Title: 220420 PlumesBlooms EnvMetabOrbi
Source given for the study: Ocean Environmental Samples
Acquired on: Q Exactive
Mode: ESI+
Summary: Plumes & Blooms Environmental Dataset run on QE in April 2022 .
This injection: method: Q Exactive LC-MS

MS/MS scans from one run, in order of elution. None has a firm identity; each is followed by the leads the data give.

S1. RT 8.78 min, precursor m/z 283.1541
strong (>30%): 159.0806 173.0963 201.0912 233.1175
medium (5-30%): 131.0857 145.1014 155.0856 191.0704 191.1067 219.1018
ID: Peaks explained: 233.1175 C14H17O3+, 219.1018 C13H15O3+, 201.0912 C13H13O2+, 173.0963 C12H13O+, 155.0856 C12H11+, 131.0857 C10H11+. Ion C15H23O5+, likely [M+H]+ of C15H22O5; structure open.

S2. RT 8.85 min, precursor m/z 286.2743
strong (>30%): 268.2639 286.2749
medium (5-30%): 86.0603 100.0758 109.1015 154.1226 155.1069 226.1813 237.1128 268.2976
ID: Main product ions: 268.2639 C17H34NO+, 86.0603 C4H8NO+. Ion C17H36NO2+, likely [M+H]+ of C17H35NO2; structure open.

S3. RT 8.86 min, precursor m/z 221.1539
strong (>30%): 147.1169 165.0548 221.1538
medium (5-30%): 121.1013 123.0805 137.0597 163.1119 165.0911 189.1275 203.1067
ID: Composition C14H21O2+; not identified further.

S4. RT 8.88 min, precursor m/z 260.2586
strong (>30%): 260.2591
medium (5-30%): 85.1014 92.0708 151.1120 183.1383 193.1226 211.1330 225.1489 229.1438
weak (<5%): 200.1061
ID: Ion formula probably C15H34NO2+.

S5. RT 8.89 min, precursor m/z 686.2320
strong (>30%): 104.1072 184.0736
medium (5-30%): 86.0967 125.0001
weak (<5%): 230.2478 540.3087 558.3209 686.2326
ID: Small ions: 104.1072 C5H14NO+, 86.0967 C5H12N+. Commonly read as 104.1072 (choline), though other structures fit.

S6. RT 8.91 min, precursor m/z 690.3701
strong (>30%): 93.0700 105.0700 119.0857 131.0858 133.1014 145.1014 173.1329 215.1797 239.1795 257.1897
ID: Ion formula probably C33H56NO14+.

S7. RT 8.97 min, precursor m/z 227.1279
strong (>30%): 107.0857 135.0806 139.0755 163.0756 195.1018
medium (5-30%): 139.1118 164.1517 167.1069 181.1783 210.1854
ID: Fragments: 195.1018 C11H15O3+, 139.0755 C8H11O2+, 135.0806 C9H11O+, 107.0857 C8H11+. Ion C12H19O4+, likely [M+H]+ of C12H18O4; structure open.

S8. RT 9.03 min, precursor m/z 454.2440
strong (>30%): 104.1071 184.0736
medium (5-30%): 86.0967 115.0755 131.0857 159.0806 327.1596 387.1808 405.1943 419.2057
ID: Candidate ion formulas, none certain: C23H36NO8+, score 0.80. Small ions: 131.0857 C10H11+, 115.0755 C6H11O2+, 104.1071 C5H14NO+, 86.0967 C5H12N+. Commonly read as 104.1071 (choline), though other structures fit.
